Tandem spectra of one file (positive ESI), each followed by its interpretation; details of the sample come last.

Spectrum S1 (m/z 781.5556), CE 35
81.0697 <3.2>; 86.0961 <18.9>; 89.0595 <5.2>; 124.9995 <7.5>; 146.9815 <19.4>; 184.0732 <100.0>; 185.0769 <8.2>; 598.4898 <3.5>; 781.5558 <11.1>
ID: Probably PC 36:5, C44H78NO8P, as [M+H]+. The selected precursor is its M+1 isotope peak. Estimated probability 0.81. RT 12.9 min.

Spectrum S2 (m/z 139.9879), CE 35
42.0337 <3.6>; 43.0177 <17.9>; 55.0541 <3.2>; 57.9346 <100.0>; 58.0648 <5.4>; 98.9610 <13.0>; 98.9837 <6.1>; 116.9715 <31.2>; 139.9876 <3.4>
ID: Reads as inorganic or metal-containing ion. Estimated probability 0.80. RT 12.9 min.

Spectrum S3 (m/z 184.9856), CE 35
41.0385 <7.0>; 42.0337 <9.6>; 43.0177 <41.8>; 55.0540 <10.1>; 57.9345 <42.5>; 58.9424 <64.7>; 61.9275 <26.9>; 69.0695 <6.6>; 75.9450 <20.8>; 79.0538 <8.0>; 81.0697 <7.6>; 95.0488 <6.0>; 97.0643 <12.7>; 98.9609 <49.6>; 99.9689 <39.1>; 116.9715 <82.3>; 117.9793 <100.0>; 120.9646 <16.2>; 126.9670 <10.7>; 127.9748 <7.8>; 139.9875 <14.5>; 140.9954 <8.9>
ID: Reads as inorganic or metal-containing ion. Estimated probability 0.80. RT 12.9 min.

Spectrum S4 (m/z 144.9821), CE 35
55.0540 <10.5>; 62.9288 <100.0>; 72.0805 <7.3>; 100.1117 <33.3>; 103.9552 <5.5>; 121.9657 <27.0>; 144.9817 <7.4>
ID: Reads as inorganic or metal-containing ion. Estimated probability 0.80. RT 12.9 min.

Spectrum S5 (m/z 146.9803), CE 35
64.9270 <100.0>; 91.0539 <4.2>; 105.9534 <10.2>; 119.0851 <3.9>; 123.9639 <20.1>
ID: Reads as inorganic or metal-containing ion. This scan alone may not settle the call. Estimated probability 0.78. RT 12.9 min.

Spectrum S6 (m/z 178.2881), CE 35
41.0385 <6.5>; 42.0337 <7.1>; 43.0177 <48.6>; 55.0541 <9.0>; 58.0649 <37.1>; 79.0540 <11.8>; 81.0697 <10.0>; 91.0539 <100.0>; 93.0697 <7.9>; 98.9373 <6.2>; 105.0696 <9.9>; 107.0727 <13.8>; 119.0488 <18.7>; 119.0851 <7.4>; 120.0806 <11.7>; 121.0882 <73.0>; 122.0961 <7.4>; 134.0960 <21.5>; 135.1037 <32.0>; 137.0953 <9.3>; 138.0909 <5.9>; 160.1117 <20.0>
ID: No annotation. RT 12.9 min.

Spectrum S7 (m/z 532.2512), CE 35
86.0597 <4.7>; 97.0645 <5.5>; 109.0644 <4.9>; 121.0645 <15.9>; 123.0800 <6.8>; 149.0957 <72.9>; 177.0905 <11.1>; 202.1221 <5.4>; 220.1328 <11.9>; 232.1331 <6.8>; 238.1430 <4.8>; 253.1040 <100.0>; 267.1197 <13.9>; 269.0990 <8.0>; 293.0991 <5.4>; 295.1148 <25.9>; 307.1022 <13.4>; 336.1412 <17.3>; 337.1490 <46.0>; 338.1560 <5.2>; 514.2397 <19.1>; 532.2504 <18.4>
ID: Precursor loses H2O to 514.2397. Ranked ion formulas (unconfirmed): C26H39NNaO9+, score 0.60. The first would be C26H39NO9 as [M+Na]+. Assuming C26H39NNaO9+: assigned ions: 514.2397 C26H37NNaO8+, 338.1560 C15H25NNaO6+, 337.1490 C14H25O9+, 336.1412 C15H23NNaO6+, 307.1022 C12H19O9+, 295.1148 C13H20NaO6+, 293.0991 C13H18NaO6+, 269.0990 C11H18NaO6+, 267.1197 C12H20NaO5+, 253.1040 C11H18NaO5+, 238.1430 C13H20NO3+, 232.1331 C14H18NO2+, 220.1328 C13H18NO2+, 202.1221 C13H16NO+, 177.0905 C11H13O2+, 149.0957 C10H13O+, 123.0800 C8H11O+, 121.0645 C8H9O+, 109.0644 C7H9O+, 97.0645 C6H9O+, 86.0597 C4H8NO+. RT 12.9 min.

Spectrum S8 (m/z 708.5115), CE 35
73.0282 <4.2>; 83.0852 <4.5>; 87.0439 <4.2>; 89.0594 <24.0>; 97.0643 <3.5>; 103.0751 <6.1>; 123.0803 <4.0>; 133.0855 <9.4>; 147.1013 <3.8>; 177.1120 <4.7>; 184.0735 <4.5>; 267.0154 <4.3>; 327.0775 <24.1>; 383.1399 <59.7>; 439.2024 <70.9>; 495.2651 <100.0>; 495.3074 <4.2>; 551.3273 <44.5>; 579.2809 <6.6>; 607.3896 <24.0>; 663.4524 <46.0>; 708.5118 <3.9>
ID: Precursor loses C2H7N to 663.4524. Fragments with one fitting formula: 133.0855 C6H13O3+, 103.0751 C5H11O2+, 89.0594 C4H9O2+. Possible markers: 89.0594 (polyethylene glycol unit). RT 12.9 min.

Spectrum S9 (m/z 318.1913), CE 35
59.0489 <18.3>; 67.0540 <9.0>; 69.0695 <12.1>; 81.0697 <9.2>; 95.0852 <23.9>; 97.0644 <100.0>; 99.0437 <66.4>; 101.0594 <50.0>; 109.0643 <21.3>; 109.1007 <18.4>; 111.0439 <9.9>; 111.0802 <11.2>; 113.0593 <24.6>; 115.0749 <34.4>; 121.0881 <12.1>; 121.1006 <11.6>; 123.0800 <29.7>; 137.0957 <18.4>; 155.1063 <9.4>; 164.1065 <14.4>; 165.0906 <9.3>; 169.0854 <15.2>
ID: Ion C15H28NO6+, likely [M+NH4]+ of C15H24O6; structure open. Estimated probability 0.87. RT 12.9 min.
Assigned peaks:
59.0489 = C3H7O+
67.0540 = C5H7+
69.0695 = C5H9+
81.0697 = C6H9+
95.0852 = C7H11+
97.0644 = C6H9O+
99.0437 = C5H7O2+
101.0594 = C5H9O2+
109.0643 = C7H9O+
109.1007 = C8H13+
111.0439 = C6H7O2+
111.0802 = C7H11O+
113.0593 = C6H9O2+
115.0749 = C6H11O2+
121.1006 = C9H13+
123.0800 = C8H11O+
137.0957 = C9H13O+
155.1063 = C9H15O2+
164.1065 = C10H14NO+
165.0906 = C10H13O2+
169.0854 = C9H13O3+
Possible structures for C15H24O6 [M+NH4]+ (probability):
CC=COC1C(C2COC(C)(C)O2)OC2OC(C)(C)OC21: 11%
other: 89%

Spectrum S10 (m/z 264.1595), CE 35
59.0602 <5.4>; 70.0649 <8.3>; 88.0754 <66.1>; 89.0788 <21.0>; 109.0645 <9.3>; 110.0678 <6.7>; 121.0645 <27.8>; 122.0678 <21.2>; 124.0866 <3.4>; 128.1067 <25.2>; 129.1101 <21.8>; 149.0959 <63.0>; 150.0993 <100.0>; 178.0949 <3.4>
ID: Ion C15H22NO3+, likely [M+H]+ of C15H21NO3; structure open. Estimated probability 0.96. RT 12.9 min.
Assigned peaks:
70.0649 = C4H8N+
88.0754 = C4H10NO+
109.0645 = C7H9O+
121.0645 = C8H9O+
128.1067 = C7H14NO+
149.0959 = C10H13O+
Possible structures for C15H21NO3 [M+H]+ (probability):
1-(4-methoxyphenyl)-2-methyl-2-morpholin-4-ylpropan-1-one, COc1ccc(C(=O)C(C)(C)N2CCOCC2)cc1: 27%
1-(3-methoxyphenyl)-2-methyl-2-morpholin-4-ylpropan-1-one, COc1cccc(C(=O)C(C)(C)N2CCOCC2)c1: 5%
2-(4-methoxyphenyl)-2-methyl-1-morpholin-4-ylpropan-1-one, COc1ccc(C(C)(C)C(=O)N2CCOCC2)cc1: 4%
other: 64%

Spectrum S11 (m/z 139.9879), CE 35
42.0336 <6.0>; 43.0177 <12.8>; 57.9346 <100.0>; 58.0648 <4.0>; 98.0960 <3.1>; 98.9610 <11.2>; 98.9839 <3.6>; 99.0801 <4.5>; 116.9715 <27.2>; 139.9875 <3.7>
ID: Reads as inorganic or metal-containing ion. Estimated probability 0.80. RT 12.9 min.

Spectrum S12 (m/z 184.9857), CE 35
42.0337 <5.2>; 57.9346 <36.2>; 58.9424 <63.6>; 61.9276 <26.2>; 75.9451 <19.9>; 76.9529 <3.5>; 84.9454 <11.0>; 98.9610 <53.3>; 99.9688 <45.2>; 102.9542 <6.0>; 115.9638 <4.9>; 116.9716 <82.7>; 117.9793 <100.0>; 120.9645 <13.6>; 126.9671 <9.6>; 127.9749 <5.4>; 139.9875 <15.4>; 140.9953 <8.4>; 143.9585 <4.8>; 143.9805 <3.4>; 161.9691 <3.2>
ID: Reads as inorganic or metal-containing ion. Estimated probability 0.80. RT 13.0 min.

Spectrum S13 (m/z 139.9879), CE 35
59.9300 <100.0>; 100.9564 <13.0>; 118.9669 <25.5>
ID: Reads as inorganic or metal-containing ion. Estimated probability 0.80. RT 13.0 min.

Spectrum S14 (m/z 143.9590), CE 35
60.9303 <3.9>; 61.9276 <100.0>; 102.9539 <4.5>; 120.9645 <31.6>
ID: Reads as inorganic or metal-containing ion. Estimated probability 0.80. RT 13.0 min.

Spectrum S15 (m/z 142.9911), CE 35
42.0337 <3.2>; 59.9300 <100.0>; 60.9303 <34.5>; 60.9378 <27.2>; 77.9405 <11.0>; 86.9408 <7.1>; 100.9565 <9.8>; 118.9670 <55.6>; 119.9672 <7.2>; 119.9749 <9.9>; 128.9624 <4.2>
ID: Reads as inorganic or metal-containing ion. Estimated probability 0.80. RT 13.0 min.

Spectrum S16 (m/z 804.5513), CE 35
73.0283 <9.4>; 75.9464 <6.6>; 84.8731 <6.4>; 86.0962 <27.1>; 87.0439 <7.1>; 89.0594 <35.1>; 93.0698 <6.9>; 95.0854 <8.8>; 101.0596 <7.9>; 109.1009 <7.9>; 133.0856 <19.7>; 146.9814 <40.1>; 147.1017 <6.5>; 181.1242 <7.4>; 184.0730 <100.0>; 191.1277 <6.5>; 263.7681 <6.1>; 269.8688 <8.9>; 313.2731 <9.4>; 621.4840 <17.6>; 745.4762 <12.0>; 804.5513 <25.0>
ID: Tentative composition C44H80NNaO8P+. This scan alone may not settle the call. Estimated probability 0.86. RT 13.0 min.
Assigned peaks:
73.0283 = C3H5O2+
86.0962 = C5H12N+
87.0439 = C4H7O2+
93.0698 = C7H9+
95.0854 = C7H11+
101.0596 = C5H9O2+
109.1009 = C8H13+
146.9814 = C2H5NaO4P+
147.1017 = C7H15O3+
191.1277 = C9H19O4+
313.2731 = C19H37O3+
745.4762 = C41H71NaO8P+
804.5513 = precursor

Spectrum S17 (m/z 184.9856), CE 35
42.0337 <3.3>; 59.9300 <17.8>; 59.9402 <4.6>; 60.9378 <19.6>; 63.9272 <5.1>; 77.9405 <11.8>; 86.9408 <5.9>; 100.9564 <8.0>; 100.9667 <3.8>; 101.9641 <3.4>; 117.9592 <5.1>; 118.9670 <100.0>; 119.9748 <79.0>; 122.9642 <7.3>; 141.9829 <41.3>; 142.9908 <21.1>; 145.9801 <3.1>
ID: Reads as inorganic or metal-containing ion. Estimated probability 0.80. RT 13.0 min.

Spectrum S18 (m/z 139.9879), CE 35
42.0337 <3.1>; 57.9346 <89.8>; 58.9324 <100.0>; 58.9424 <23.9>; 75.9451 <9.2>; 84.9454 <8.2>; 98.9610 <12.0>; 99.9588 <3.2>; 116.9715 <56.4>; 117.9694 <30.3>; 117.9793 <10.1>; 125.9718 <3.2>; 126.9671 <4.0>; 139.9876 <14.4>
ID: Reads as inorganic or metal-containing ion. Estimated probability 0.80. RT 13.0 min.

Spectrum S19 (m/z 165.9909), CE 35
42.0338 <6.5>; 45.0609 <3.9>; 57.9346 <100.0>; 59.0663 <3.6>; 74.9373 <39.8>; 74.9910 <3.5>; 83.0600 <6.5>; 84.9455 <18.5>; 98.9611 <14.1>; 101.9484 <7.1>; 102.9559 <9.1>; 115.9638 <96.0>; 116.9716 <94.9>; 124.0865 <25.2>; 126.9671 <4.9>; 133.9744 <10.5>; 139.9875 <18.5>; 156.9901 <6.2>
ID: Reads as inorganic or metal-containing ion. Estimated probability 0.80. RT 13.0 min.

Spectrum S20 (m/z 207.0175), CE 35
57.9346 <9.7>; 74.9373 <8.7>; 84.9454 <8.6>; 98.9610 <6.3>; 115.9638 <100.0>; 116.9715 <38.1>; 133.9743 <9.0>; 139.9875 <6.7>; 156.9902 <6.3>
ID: Reads as inorganic or metal-containing ion. Estimated probability 0.80. RT 13.0 min.

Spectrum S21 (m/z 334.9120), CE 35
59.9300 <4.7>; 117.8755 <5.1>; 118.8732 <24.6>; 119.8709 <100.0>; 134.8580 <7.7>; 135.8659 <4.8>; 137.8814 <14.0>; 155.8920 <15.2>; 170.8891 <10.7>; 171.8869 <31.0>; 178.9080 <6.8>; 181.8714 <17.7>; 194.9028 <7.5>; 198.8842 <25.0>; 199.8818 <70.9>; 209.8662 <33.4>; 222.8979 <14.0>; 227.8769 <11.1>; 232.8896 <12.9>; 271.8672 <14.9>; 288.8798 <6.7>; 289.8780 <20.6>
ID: Reads as inorganic or metal-containing ion. Estimated probability 0.80. RT 13.0 min.

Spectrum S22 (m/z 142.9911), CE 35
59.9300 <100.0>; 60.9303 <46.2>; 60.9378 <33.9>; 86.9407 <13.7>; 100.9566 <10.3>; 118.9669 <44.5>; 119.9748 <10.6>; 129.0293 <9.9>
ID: Reads as inorganic or metal-containing ion. Estimated probability 0.80. RT 13.0 min.

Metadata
Organism: Homo sapiens
MS platform: Thermo Orbitrap Fusion Lumos Tribrid
Sample: time: day 28 after CAR T infusion; treatment: CD19 CAR T cell therapy; clinical group: leukemia, long-term responder to CD19 CAR T therapy; material: bone marrow serum; method: reversed-phase positive; outcome: Long-term responders
Data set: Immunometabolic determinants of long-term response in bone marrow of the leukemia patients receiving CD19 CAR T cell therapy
